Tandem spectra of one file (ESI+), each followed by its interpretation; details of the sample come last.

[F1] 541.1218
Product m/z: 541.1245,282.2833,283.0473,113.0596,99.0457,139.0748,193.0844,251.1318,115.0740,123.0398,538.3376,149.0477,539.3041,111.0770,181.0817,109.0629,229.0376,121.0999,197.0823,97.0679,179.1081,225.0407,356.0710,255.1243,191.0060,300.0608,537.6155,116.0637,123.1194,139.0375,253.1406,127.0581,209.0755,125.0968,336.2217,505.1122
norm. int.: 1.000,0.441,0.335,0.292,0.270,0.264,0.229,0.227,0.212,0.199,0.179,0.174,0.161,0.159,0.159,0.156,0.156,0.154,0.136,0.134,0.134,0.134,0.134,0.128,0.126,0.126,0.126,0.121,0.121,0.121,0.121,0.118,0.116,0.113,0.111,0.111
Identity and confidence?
Fragments with one fitting formula: 125.0968 C8H13O+. No formula scored well. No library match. RT = 9.4 min

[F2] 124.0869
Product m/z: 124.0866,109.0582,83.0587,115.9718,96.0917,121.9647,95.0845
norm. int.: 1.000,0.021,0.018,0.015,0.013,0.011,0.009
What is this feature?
Tentative composition C6H10N3+. This scan alone may not settle the call. RT = 9.6 min

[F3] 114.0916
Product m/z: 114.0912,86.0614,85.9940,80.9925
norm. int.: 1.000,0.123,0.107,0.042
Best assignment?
The ion is C6H12NO+. RT = 9.6 min

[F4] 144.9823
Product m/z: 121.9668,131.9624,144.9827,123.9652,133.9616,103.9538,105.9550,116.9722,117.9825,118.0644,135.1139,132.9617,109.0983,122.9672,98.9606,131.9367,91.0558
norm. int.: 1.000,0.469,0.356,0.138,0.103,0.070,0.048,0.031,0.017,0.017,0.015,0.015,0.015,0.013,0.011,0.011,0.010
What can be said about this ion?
Likely inorganic or metal-containing ion. RT = 9.6 min

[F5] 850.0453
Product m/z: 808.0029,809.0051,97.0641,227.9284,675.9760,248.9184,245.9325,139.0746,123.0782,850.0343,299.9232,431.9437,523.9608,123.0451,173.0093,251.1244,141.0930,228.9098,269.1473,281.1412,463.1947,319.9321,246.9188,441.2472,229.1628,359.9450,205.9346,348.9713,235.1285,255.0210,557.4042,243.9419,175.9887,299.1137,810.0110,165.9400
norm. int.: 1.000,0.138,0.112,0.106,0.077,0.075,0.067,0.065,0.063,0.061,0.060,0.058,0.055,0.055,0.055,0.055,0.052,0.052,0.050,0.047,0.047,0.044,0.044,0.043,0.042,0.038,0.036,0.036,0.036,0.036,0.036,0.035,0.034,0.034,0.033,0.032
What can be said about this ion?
Fragments with one fitting formula: 173.0093 C6H5O6+, 123.0451 C7H7O2+. No formula scored well. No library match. RT = 9.7 min

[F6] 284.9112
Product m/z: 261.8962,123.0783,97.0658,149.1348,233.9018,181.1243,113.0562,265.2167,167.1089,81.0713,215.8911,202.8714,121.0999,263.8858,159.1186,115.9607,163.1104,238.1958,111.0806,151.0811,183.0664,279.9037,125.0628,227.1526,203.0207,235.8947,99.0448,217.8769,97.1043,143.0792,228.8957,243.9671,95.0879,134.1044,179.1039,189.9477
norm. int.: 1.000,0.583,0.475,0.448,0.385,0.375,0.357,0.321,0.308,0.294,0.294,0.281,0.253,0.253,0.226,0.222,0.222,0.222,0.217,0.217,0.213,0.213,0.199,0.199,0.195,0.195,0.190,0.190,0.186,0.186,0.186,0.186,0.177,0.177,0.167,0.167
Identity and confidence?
No formula scored well. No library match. RT = 9.8 min

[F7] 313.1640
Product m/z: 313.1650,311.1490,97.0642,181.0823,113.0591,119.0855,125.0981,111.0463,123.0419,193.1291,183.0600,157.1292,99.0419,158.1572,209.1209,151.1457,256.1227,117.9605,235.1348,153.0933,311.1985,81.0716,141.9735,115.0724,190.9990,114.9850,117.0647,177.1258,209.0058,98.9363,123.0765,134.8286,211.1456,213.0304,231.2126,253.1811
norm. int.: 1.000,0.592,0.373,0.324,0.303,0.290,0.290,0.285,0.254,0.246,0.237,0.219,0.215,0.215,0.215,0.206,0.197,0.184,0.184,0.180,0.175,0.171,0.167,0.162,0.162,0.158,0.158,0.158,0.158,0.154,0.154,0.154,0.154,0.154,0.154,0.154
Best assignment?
Tentative composition C16H25O6+. This scan alone may not settle the call. Much of the strong signal is not assigned to this ion. RT = 9.8 min

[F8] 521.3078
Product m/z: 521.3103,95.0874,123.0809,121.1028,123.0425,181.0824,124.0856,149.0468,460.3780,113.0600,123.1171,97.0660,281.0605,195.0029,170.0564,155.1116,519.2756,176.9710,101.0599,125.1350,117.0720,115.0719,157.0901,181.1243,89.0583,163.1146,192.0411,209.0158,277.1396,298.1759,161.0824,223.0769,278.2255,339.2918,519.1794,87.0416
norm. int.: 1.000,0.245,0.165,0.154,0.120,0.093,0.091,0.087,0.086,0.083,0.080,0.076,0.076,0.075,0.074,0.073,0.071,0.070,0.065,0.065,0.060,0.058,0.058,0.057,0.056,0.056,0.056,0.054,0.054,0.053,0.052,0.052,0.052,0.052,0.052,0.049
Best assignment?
Fragments with one fitting formula: 123.1171 C9H15+, 123.0809 C8H11O+, 97.0660 C6H9O+. No formula scored well. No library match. RT = 9.8 min

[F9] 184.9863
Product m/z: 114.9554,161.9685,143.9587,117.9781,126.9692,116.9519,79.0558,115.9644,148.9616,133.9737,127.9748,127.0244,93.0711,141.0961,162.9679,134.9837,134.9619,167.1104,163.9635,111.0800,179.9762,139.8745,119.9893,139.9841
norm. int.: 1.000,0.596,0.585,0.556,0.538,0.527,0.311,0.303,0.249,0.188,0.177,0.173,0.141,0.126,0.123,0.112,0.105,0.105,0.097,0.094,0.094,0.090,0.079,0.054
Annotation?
Likely inorganic or metal-containing ion. RT = 9.8 min

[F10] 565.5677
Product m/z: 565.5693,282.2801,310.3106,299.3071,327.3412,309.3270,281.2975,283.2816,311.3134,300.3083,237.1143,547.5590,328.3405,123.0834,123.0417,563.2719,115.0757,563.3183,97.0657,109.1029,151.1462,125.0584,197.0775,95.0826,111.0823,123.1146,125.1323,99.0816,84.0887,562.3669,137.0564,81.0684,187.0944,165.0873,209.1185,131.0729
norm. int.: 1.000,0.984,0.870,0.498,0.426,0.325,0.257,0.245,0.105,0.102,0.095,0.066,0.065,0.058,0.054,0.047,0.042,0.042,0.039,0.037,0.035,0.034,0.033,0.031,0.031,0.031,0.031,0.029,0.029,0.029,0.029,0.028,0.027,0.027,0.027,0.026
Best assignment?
Likely N-[2-(hexadecanoylamino)ethyl]octadecanamide, CCCCCCCCCCCCCCCCCC(=O)NCCNC(=O)CCCCCCCCCCCCCCC or a close isomer (C36H72N2O2, [M+H]+). RT = 9.9 min.
Peaks: m/z 97.0657 C6H9O+ | m/z 115.0757 C6H11O2+ | m/z 282.2801 C18H36NO+ | m/z 299.3071 C18H39N2O+ | m/z 309.3270 C20H41N2+ | m/z 310.3106 C20H40NO+ | m/z 547.5590 C36H71N2O+ (H2O lost) | m/z 565.5693 C36H73N2O2+ precursor
Candidates for C36H72N2O2 [M+H]+, with the chance of each: N-[2-(hexadecanoylamino)ethyl]octadecanamide, CCCCCCCCCCCCCCCCCC(=O)NCCNC(=O)CCCCCCCCCCCCCCC, p=71% | not listed, p=29%

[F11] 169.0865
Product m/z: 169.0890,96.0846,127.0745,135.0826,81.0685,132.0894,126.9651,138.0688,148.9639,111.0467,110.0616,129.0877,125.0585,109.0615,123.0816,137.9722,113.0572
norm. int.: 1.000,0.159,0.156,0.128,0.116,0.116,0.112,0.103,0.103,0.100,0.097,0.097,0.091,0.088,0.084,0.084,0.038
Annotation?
Neutral losses: CH2O2 to 123.0816. Fragments with one fitting formula: 123.0816 C8H11O+. No formula scored well. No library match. RT = 10.0 min

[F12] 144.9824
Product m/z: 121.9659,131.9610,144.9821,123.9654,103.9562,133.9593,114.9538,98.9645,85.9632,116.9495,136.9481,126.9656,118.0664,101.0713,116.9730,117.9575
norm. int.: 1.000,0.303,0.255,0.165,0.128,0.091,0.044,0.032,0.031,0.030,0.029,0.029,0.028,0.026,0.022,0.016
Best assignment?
Likely inorganic or metal-containing ion. RT = 10.0 min

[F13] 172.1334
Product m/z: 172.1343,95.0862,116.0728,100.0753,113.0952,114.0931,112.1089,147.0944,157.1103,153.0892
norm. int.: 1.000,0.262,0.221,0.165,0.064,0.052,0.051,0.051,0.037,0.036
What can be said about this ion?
The ion is C9H18NO2+. RT = 10.0 min

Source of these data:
MS platform: maXis
This injection: run type: blank; method: maXis
Title: UCSF E lenta cultures of 30 isolates
Accession: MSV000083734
